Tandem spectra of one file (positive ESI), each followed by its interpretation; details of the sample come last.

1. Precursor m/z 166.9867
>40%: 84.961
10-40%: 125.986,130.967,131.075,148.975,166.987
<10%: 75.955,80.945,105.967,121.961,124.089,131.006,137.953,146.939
Reads as inorganic or metal-containing ion. It comes off at 1.5 min.

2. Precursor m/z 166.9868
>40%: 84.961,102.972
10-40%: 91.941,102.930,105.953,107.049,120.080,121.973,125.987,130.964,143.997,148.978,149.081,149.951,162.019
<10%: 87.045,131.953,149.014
Reads as inorganic or metal-containing ion. It comes off at 1.5 min.

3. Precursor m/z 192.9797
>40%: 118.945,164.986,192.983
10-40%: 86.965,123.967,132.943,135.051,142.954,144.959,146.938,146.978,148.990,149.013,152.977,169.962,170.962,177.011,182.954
Reads as inorganic or metal-containing ion. It comes off at 1.5 min.

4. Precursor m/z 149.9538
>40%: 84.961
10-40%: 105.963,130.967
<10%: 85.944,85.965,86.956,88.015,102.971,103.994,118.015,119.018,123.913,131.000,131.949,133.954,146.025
Reads as inorganic or metal-containing ion. It comes off at 1.5 min.

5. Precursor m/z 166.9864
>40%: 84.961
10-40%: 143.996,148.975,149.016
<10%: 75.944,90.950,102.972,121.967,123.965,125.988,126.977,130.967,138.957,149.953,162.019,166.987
Reads as inorganic or metal-containing ion. It comes off at 1.5 min.

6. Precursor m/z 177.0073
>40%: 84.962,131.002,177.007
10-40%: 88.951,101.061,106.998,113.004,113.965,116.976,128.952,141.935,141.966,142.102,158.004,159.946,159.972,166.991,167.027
Probably not a sample metabolite as such: iron adduct ion, FeC4H11NO3+. A better scan would help confirm this. It comes off at 1.5 min.

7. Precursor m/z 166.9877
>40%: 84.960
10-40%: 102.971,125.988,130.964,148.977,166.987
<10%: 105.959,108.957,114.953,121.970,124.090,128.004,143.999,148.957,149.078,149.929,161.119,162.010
Reads as inorganic or metal-containing ion. It comes off at 1.5 min.

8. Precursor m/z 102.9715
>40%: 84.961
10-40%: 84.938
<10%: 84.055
Reads as inorganic or metal-containing ion. A better scan would help confirm this. It comes off at 1.5 min.

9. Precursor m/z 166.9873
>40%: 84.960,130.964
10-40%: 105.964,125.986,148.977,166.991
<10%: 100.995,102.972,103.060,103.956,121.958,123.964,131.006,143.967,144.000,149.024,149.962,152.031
Reads as inorganic or metal-containing ion. It comes off at 1.5 min.

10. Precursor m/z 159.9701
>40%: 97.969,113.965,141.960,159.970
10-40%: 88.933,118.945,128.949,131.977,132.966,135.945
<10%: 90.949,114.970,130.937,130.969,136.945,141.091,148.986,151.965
Reads as inorganic or metal-containing ion. It comes off at 1.5 min.

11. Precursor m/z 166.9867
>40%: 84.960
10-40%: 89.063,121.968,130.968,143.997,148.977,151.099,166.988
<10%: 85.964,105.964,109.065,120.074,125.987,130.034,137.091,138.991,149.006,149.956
Reads as inorganic or metal-containing ion. It comes off at 1.5 min.

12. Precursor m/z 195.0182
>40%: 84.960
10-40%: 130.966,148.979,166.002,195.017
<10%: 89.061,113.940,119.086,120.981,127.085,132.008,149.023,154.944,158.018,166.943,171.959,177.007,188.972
Reads as inorganic or metal-containing ion. It comes off at 1.5 min.

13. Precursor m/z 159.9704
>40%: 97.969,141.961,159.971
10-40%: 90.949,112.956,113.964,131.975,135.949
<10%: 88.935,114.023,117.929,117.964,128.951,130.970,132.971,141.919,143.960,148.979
Reads as inorganic or metal-containing ion. It comes off at 1.6 min.

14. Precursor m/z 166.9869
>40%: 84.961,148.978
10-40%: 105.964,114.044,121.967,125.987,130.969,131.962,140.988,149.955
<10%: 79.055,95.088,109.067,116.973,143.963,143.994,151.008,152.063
Reads as inorganic or metal-containing ion. It comes off at 1.6 min.

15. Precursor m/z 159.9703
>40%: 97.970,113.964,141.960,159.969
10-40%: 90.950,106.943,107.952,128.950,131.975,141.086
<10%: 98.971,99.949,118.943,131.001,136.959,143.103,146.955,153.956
Reads as inorganic or metal-containing ion. It comes off at 1.6 min.

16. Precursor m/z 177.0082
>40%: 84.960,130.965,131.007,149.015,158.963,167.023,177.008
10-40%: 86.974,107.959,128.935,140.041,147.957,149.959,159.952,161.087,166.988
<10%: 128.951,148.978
Probably not a sample metabolite as such: iron adduct ion, FeC4H11NO3+. It comes off at 1.6 min.

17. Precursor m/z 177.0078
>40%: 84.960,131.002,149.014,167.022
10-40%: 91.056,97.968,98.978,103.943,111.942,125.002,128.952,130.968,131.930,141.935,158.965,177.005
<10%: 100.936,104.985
Probably not a sample metabolite as such: iron adduct ion, FeC4H11NO3+. It comes off at 1.6 min.

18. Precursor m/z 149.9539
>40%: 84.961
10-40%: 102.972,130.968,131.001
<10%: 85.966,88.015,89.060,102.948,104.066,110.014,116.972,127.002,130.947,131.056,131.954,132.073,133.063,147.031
Reads as inorganic or metal-containing ion. It comes off at 1.6 min.

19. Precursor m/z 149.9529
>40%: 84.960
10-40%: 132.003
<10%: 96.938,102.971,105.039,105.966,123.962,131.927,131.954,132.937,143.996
Reads as inorganic or metal-containing ion. It comes off at 1.6 min.

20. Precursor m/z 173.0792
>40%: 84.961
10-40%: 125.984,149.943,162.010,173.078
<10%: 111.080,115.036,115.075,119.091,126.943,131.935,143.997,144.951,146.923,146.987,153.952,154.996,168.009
Reads as inorganic or metal-containing ion. A better scan would help confirm this. It comes off at 1.6 min.

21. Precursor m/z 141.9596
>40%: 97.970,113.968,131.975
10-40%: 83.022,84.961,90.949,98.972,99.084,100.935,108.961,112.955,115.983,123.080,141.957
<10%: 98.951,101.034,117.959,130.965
Reads as inorganic or metal-containing ion. It comes off at 1.6 min.

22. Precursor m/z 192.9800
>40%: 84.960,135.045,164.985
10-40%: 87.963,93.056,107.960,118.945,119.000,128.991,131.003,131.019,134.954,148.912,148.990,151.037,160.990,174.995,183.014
Reads as inorganic or metal-containing ion. It comes off at 1.6 min.

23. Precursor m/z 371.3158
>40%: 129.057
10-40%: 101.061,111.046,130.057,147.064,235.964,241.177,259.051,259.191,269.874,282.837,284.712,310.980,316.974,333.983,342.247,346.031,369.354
Ion formula C22H43O4+; adduct and structure open. Some main peaks are unassigned, so the spectrum may be mixed. It comes off at 1.6 min.

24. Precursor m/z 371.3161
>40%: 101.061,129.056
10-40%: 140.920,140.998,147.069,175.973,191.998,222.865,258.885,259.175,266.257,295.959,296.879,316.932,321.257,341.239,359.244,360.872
Best ion formula, uncertain: C22H43O4+. Some main peaks are unassigned, so the spectrum may be mixed. It comes off at 1.7 min.

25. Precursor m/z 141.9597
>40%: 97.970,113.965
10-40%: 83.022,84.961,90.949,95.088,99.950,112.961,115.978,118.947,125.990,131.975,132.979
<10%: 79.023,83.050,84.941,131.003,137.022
Reads as inorganic or metal-containing ion. It comes off at 1.7 min.

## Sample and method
Sample origin: Mus musculus
Instrument: maXis 4G
Study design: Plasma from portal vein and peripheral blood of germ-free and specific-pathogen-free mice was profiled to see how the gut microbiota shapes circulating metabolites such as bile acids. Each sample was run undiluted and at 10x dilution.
Extract: methanol
Setting: specific-pathogen-free
Dose: 10x dilution
Material: portal vein blood plasma
Dataset: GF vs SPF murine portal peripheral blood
Tags: blood, mouse, bile acids, portal, peripheral, SPF
Repository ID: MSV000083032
